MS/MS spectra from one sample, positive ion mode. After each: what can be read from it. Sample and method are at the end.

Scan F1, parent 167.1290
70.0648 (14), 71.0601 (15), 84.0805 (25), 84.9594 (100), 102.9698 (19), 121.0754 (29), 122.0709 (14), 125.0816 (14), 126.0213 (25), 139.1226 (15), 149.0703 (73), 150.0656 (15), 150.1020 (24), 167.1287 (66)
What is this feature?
The ion is C8H15N4+. Another ion of the same compound would help confirm this. Observed at 1.0 min.

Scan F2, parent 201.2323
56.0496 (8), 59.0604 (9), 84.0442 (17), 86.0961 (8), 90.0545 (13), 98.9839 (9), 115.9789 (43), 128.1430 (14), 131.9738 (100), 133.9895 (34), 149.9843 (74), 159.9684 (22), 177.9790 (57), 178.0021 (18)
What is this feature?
Tentative composition C12H29N2+. The call may need more than this one scan. Much of the strong signal is not assigned to this ion. Observed at 1.0 min.

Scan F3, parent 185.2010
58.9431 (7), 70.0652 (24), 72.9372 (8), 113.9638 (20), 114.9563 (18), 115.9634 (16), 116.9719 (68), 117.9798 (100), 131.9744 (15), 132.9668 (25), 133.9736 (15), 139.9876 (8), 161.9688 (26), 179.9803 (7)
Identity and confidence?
Fragments with one fitting formula: 70.0652 C4H8N+. Commonly read as 70.0652 (proline immonium), though other structures fit. Observed at 1.0 min.

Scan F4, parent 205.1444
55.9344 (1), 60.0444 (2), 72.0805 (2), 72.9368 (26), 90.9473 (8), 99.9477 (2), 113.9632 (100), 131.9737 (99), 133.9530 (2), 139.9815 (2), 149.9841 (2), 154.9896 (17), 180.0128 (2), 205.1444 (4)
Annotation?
Reads as inorganic or metal-containing ion. Observed at 1.0 min.

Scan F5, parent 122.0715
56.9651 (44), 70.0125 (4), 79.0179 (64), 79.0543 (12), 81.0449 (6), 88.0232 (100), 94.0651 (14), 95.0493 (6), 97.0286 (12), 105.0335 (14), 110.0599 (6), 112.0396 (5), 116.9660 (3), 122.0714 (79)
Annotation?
The ion is C6H8N3+. Possibly formed in the source. Observed at 1.1 min.

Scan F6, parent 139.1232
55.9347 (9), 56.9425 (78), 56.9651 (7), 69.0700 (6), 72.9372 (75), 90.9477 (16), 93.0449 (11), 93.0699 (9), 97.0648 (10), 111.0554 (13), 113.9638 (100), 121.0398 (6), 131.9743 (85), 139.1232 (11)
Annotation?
Tentative composition C8H15N2+. The call may need more than this one scan. Much of the strong signal is not assigned to this ion. Observed at 1.1 min.

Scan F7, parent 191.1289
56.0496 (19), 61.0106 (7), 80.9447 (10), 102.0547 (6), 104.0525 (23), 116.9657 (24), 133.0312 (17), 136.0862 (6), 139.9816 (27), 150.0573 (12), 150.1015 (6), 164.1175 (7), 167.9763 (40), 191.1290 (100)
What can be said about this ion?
Neutral losses: HCN to 164.1175. Fragments with one fitting formula: 56.0496 C3H6N+. Observed at 1.0 min.

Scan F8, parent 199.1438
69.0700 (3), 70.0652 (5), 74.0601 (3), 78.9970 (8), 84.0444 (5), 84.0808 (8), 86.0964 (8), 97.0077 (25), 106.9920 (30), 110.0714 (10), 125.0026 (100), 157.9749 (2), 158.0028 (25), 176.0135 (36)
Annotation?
Tentative composition C10H19N2O2+. Another ion of the same compound would help confirm this. Much of the strong signal is not assigned to this ion. Observed at 1.1 min.

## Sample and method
Mass spectrometer: Q Exactive
Study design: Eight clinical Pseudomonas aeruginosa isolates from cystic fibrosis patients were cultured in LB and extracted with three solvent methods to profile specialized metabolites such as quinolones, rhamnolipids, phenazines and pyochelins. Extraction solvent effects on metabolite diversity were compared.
This injection: run type: blank
Study: P aeruginosa specialized metabolome
Tags: cystic fibrosis, pseudomonas
MassIVE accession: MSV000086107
